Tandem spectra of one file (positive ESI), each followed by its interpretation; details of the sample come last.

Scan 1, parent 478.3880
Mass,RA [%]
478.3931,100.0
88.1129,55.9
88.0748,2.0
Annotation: Tentative composition C29H52NO4+. Eluted at 0.9 min.

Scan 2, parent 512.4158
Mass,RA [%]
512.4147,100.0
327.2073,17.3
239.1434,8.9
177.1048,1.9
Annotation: Tentative composition C26H58NO8+. Eluted at 1.2 min.

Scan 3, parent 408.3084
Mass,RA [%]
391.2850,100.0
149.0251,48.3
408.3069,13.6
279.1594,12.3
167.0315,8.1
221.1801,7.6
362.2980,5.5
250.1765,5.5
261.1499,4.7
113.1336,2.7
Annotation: Peaks explained: 391.2850 C24H39O4+, 279.1594 C16H23O4+. Ion C24H42NO4+, likely [M+NH4]+ of C24H38O4; structure open. Class: Benzene and substituted derivatives. Eluted at 3.3 min.
Candidates for C24H38O4 [M+NH4]+, with the chance of each: Bis(2-ethylhexyl) terephthalate, CCCCC(CC)COC(=O)c1ccc(C(=O)OCC(CC)CCCC)cc1: 30%; bis(2-ethylhexyl) benzene-1,3-dicarboxylate, CCCCC(CC)COC(=O)c1cccc(C(=O)OCC(CC)CCCC)c1: 9%; dioctyl benzene-1,4-dicarboxylate, CCCCCCCCOC(=O)c1ccc(C(=O)OCCCCCCCC)cc1: 6%; bis(6-methylheptyl) benzene-1,3-dicarboxylate, CC(C)CCCCCOC(=O)c1cccc(C(=O)OCCCCCC(C)C)c1: 4%; dioctyl benzene-1,3-dicarboxylate, CCCCCCCCOC(=O)c1cccc(C(=O)OCCCCCCCC)c1: 4%; other: 47%

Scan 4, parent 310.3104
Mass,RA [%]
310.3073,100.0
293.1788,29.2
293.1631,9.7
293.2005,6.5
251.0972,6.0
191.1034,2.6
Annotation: Tentative composition C20H40NO+. Eluted at 3.8 min.

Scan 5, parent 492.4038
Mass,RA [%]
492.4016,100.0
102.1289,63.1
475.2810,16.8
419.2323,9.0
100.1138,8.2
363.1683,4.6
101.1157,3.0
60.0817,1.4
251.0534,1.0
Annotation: Formula candidates: C30H54NO4+ 0.23. Fragments with one fitting formula: 102.1289 C6H16N+. Eluted at 6.7 min.

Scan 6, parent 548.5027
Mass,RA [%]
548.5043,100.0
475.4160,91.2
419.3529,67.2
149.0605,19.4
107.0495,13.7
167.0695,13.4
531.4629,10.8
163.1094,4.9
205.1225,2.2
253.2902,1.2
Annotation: Fragment formulas: 475.4160 C31H55O3+, 419.3529 C27H47O3+. [M+NH4]+ of C35H62O3; a weak lead is Irganox 1076, CCCCCCCCCCCCCCCCCCOC(=O)CCc1cc(C(C)(C)C)c(O)c(C(C)(C)C)c1 or something close to it. Class: Fatty Acyls. Eluted at 8.1 min.
Candidates for C35H62O3 [M+NH4]+, with the chance of each: Irganox 1076, CCCCCCCCCCCCCCCCCCOC(=O)CCc1cc(C(C)(C)C)c(O)c(C(C)(C)C)c1: 53%; octadecyl 3-(2,3-ditert-butyl-4-hydroxyphenyl)propanoate, CCCCCCCCCCCCCCCCCCOC(=O)CCc1ccc(O)c(C(C)(C)C)c1C(C)(C)C: 3%; other: 44%

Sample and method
Organism: Rattus norvegicus
Method: positive mode
Run type: standard
Material: lipid standards
Data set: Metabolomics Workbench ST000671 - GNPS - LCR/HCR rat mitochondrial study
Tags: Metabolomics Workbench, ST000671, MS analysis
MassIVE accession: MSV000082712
